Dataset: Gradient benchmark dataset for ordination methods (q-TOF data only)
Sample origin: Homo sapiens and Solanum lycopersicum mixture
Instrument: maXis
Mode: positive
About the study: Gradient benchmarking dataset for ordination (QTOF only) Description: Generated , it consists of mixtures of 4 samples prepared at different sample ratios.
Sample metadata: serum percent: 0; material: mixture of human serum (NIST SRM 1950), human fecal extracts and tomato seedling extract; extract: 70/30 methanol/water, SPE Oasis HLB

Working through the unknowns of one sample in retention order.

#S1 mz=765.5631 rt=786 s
125.0948,2%; 147.1178,2%; 161.1363,2%; 193.1251,2%; 201.1646,3%; 213.1612,2%; 215.1791,5% (C16H23+); 227.1444,3%; 245.1508,6%; 261.1850,2%; 309.2567,28% (C23H33+); 310.2606,9%; 319.2416,4% (C24H31+); 337.2520,28% (C24H33O+); 338.2556,9%; 339.2667,3%; 355.2632,100% (C24H35O2+); 356.2644,26%; 357.2769,53% (C24H37O2+); 358.2814,12%; 373.2735,24% (C24H37O3+); 374.2758,7%; 466.2984,2%; 729.5433,20% (C48H73O5+); 730.5482,10% (C48H74O5+•); 731.5567,3%; 765.5570,2% (C48H77O7+ (precursor))
Call: Ion formula probably C48H77O7+.
Possible structures for C48H76O7 [M+H]+ (probability): CC(CCC(=O)OC1CCC2(C)C(CCC3C2CC(O)C2(C)C(C(C)CCC(=O)O)CCC32)C1)C1CCC2C3CCC4CC(O)CCC4(C)C3CC(=O)C12C (0.16); something else (0.84)

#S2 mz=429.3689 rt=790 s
137.0963,8% (C9H13O+); 165.0908,100% (C10H13O2+); 166.0941,11%; 191.1068,3%; 205.1206,10%
Call: Likely formula C29H48O2 ([M+H]+, ion C29H49O2+). Likely class: Prenol lipids.
Possible structures for C29H48O2 [M+H]+ (probability): Cc1c(C)c2c(c(C)c1O)CCC(C)(C=CCC(C)CCCC(C)CCCC(C)C)O2 (0.19); Cc1c(C)c2c(c(C)c1O)CCC(C)(CCCC(C)CCCC(C)CCC1CC1C)O2 (0.05); C=C(C)C(CCC(C)CCCC(C)C)CCC1(C)CCc2c(C)c(O)c(C)c(C)c2O1 (0.04); CCCCCCCCCCCCCC=CCC1(C)CCc2c(C)c(O)c(C)c(C)c2O1 (0.03); something else (0.69)

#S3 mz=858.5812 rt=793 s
85.0302,5%; 95.0854,7% (C7H11+); 110.0984,4%; 177.0973,6%; 262.2542,28%; 263.2586,11%; 265.2069,5%; 280.2696,22%; 295.1616,6%; 337.2750,8%; 339.2896,100% (C21H39O3+); 340.2915,33%; 341.2937,5%; 360.2318,29% (C25H30NO+); 361.2250,11% (C21H31NO4+•); 362.2409,5%; 367.2303,6% (C17H35O8+); 391.1801,5%; 404.3180,23%; 409.1708,4%; 409.2469,5%; 422.3270,42% (C25H44NO4+); 423.3144,4%; 434.2733,11% (C21H40NO8+); 468.3260,5% (C33H42NO+); 468.3614,15%; 469.3681,5% (C31H49O3+); 470.3507,5%; 526.4947,8%; 680.5037,24%; 681.4990,9% (C43H70O4P+); 698.5061,70%; 699.5205,12% (C43H71O7+); 700.5222,6%; 856.4583,4%; 858.5882,12% (C46H85NO11P+ (precursor))
Call: [M+H]+ of C46H84NO11P; a weak lead is CCCCCCCCC=CCCCCCCCC(=O)OCC(COP(=O)(O)OCCNC(=O)CCCC(=O)O)OC(=O)CCCCCCCC=CCCCCCCCC or something close to it. This scan alone may not settle the call.
Possible structures for C46H84NO11P [M+H]+ (probability): CCCCCCCCC=CCCCCCCCC(=O)OCC(COP(=O)(O)OCCNC(=O)CCCC(=O)O)OC(=O)CCCCCCCC=CCCCCCCCC (0.56); something else (0.44)

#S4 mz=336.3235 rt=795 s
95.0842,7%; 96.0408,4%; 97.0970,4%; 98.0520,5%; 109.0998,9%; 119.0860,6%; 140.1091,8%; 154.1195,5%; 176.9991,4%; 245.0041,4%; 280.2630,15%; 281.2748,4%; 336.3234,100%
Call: Ion formula probably C22H42NO+.

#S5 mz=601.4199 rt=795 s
119.0847,13% (C9H11+); 121.1001,6% (C9H13+); 133.1030,6%; 145.1006,6% (C11H13+); 147.0808,13% (C10H11O+); 151.0735,14%; 157.1012,8% (C12H13+); 159.1167,10% (C12H15+); 163.1111,5% (C11H15O+); 165.0902,46% (C10H13O2+); 166.0926,5%; 171.1165,10% (C13H15+); 173.1328,6% (C13H17+); 181.1226,10% (C11H17O2+); 183.1155,10% (C14H15+); 185.1328,10% (C14H17+); 187.1491,6%; 189.1276,8% (C13H17O+); 191.1047,7%; 197.1312,5% (C15H17+); 203.1430,27% (C14H19O+); 204.1483,8%; 207.1362,10%; 209.1322,6% (C16H17+); 221.1534,100% (C14H21O2+); 222.1574,18%; 233.1521,6% (C15H21O2+); 235.1619,5%; 239.1735,6%; 247.1655,8%; 287.1992,12% (C19H27O2+); 299.2020,5%; 325.2136,7%; 340.2366,8%; 440.2912,8%; 599.4055,6%
Call: Ion formula probably C40H57O4+.

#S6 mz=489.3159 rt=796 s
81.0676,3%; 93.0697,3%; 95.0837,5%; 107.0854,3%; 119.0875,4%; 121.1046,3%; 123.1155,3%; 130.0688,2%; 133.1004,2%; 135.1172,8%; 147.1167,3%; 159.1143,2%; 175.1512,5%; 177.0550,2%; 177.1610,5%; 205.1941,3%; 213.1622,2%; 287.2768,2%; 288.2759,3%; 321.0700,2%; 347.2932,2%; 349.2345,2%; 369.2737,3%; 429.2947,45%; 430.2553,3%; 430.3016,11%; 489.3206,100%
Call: Fragments with one fitting formula: 147.1167 C11H15+, 135.1172 C10H15+, 133.1004 C10H13+, 107.0854 C8H11+, 93.0697 C7H9+. No formula scored well. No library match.

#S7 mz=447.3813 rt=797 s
136.0911,2%; 137.0949,6% (C9H13O+); 149.0958,2%; 164.0826,18% (C10H12O2+•); 165.0908,100% (C10H13O2+); 166.0933,10%; 177.0891,2%; 191.1061,3%; 203.1041,3%; 205.1230,8%; 428.3640,10% (C29H48O2+•); 429.3709,6% (C29H49O2+)
Call: [M+H]+ of C29H50O3; a weak lead is Cc1c(C)c2c(c(C)c1O)CCC(C)(CCCC(C)CC(O)CC(C)CCCC(C)C)O2 or something close to it.
Possible structures for C29H50O3 [M+H]+ (probability): 13-hydroxy-alpha-tocopherol, Cc1c(C)c2c(c(C)c1O)CCC(C)(CCCC(C)CCCC(C)CCCC(C)CO)O2 (0.30); Cc1c(C)c2c(c(C)c1O)CCC(C)(CCCC(C)CC(O)CC(C)CCCC(C)C)O2 (0.11); Cc1c(C)c2c(c(C)c1O)CCC(C)(CCCC(C)CCCC(C)CCCC(C)(C)O)O2 (0.06); Tocopherylquinone, CC1=C(C)C(=O)C(CCC(C)(O)CCCC(C)CCCC(C)CCCC(C)C)=C(C)C1=O (0.03); something else (0.50)

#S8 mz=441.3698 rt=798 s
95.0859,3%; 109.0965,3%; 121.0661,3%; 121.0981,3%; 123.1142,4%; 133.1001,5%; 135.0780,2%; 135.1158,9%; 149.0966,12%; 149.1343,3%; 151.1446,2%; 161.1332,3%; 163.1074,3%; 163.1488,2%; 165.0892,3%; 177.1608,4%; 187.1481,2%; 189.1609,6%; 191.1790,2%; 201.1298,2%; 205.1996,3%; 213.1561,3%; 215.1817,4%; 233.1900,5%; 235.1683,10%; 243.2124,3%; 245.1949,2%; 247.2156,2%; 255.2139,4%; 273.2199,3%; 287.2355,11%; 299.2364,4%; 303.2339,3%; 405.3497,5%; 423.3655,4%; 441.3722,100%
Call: Ion formula C30H49O2+; adduct and structure open.

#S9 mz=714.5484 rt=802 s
105.0671,2%; 107.0875,3%; 109.1019,2%; 233.2248,3%; 245.2257,2%; 246.2332,2%; 250.2548,10%; 262.2031,4%; 262.2526,100% (C18H32N+); 263.2556,17%; 264.2653,11%; 265.2692,2%; 272.2619,5%; 273.2633,2%; 280.2639,11% (C18H34NO+); 281.2688,2%; 414.2999,3%; 417.2576,6%; 435.2751,3%; 504.4678,2%; 516.4754,14% (C34H62NO2+); 517.4756,5% (C38H61+); 518.4918,6% (C34H64NO2+); 534.4836,7%; 535.4943,5%; 696.5480,4%
Call: A weak lead: HexCer 34:2;O3, C40H75NO9, [M+H]+. This scan alone may not settle the call.

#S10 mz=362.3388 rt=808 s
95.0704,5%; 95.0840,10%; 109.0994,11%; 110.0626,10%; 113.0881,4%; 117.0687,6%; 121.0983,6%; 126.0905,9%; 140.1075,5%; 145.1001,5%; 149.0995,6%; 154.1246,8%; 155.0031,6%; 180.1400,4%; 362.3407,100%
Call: Ion formula probably C24H44NO+. This scan alone may not settle the call.

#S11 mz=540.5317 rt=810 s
95.0871,2%; 102.0968,3%; 256.2627,100% (C16H34NO+); 257.2680,11%; 274.2689,6%; 275.2817,2%; 283.2642,52%; 284.2935,59% (C18H38NO+); 285.2991,10%; 286.2948,2%; 302.3099,4%; 311.2935,77% (C20H39O2+); 312.2956,15%; 313.2998,4%; 537.3128,22%; 538.3140,16%; 540.5358,69% (C34H70NO3+ (precursor))
Call: Ion formula C34H70NO3+; adduct and structure open. This scan alone may not settle the call.

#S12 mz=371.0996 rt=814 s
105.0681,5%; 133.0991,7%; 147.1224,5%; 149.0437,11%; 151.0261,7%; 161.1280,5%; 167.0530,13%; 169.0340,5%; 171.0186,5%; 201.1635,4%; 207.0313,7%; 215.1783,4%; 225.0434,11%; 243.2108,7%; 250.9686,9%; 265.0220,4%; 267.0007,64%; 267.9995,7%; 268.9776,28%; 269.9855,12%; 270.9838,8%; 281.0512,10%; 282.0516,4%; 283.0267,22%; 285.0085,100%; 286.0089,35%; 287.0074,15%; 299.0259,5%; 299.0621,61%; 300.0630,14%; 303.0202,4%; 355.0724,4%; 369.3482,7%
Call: Neutral losses: C6H10O4 to 225.0434. Fragments with one fitting formula: 161.1280 C7H17N2O2+. No formula scored well. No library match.

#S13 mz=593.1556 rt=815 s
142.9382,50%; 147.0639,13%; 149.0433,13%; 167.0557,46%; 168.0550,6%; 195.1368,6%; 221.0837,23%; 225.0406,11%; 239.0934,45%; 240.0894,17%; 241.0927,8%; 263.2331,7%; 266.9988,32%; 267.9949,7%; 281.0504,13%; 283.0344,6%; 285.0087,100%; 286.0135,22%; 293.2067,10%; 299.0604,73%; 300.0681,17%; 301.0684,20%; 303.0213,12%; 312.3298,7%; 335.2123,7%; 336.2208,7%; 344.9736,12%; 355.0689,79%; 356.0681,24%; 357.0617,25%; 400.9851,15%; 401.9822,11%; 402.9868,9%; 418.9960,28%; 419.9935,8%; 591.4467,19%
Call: Fragments with one fitting formula: 168.0550 C10H6N3+. No formula scored well. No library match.

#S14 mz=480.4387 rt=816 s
191.1740,6%; 196.2052,27% (C13H26N+); 197.2127,5%; 208.2047,100% (C14H26N+); 209.2104,20%; 210.2100,5%; 225.0822,5%; 225.1616,6%; 226.2215,14%
Call: A weak lead: Cer 30:2;O2, C30H57NO3, [M+H]+. This scan alone may not settle the call.

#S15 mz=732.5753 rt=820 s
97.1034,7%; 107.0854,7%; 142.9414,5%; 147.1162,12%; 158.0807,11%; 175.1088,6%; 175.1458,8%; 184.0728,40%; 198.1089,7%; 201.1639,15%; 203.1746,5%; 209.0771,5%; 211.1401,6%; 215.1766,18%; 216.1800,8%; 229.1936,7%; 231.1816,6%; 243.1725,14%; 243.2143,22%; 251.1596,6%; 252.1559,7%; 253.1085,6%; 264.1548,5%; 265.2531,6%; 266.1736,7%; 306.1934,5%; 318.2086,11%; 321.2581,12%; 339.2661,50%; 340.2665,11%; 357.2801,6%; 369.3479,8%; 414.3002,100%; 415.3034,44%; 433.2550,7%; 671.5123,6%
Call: Fragments with one fitting formula: 158.0807 C7H12NO3+, 147.1162 C11H15+, 107.0854 C8H11+. No formula scored well. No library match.

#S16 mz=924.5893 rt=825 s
135.1183,1%; 207.1390,1%; 532.3004,8% (C26H47NO8P+); 533.2722,1%; 533.3115,2% (C30H45O8+); 534.3104,1% (C30H47O6P+•); 618.4894,1% (C41H64NO3+); 922.0136,5%; 922.5665,2%; 924.5966,100% (C50H87NO12P+ (precursor))
Call: Ion formula probably C50H87NO12P+. This scan alone may not settle the call.
Possible structures for C50H86NO12P [M+H]+ (probability): PC(DiMe(11,5)/PGE2), CCCCCc1oc(CCCCCCCCCCC(=O)OCC(COP(=O)([O-])OCC[N+](C)(C)C)OC(=O)CCCC=CCC2C(=O)CC(O)C2C=CC(O)CCCCC)c(C)c1C (0.14); CCCCCC=CCC=CCC=CCC=CCCCCCC(=O)OC(COC(=O)CCCC=CCC1C(O)CC(O)OC1C=CC(O)CCCCC)COP(=O)([O-])OCC[N+](C)(C)C (0.05); CCCCCC=CCC=CCC=CCC=CCCCCCC(=O)OCC(COP(=O)([O-])OCC[N+](C)(C)C)OC(=O)CCCC=CCC1C(O)CC(O)OC1C=CC(O)CCCCC (0.03); something else (0.78)
